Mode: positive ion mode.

add_spectrum(spectrumId="F1", precMz=401.2856, chargeState="1+", peakList=[(81.070, 16), (85.064, 11), (95.085, 21), (107.086, 14), (109.101, 15), (115.037, 537, "C3H8NaO3+"), (135.117, 21), (149.133, 16), (161.133, 14), (283.263, 250, "C18H35O2+ (C2H7NaO4 lost)"), (284.266, 59), (287.112, 16), (309.240, 15), (401.287, 999, "C20H42NaO6+ precursor")])
Call: Tentative composition C20H42NaO6+. It comes off at 411 s.

add_spectrum(spectrumId="F2", precMz=115.0862, chargeState="1+", peakList=[(56.050, 28, "C3H6N+ (C2H5NO lost)"), (58.065, 216, "C3H8N+ (C2H3NO lost)"), (87.092, 140, "C4H11N2+ (CO lost)"), (115.087, 999, "C5H11N2O+ precursor")])
Call: Ion C5H11N2O+, likely [M+H]+ of C5H10N2O; structure open. It comes off at 411 s.
Chance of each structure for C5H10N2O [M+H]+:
1,3-Dimethyl-2-imidazolidinone, CN1CCN(C)C1=O 34%
1-methylpiperazin-2-one, CN1CCNCC1=O 7%
none of these 59%

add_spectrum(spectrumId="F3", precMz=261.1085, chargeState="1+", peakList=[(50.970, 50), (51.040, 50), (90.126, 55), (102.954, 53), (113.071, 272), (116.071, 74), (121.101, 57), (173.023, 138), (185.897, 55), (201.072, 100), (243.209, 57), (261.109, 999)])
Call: Tentative composition C13H18NaO4+. Another ion of the same compound would help confirm this. It comes off at 412 s.

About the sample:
Source: Mandrillus sphinx
Instrument: Q Exactive
Method: LC-MS/MS, Q Exactive, DDA
Material: feces
Extract: 50% methanol
Study: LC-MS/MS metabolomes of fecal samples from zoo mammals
Tags: Feces
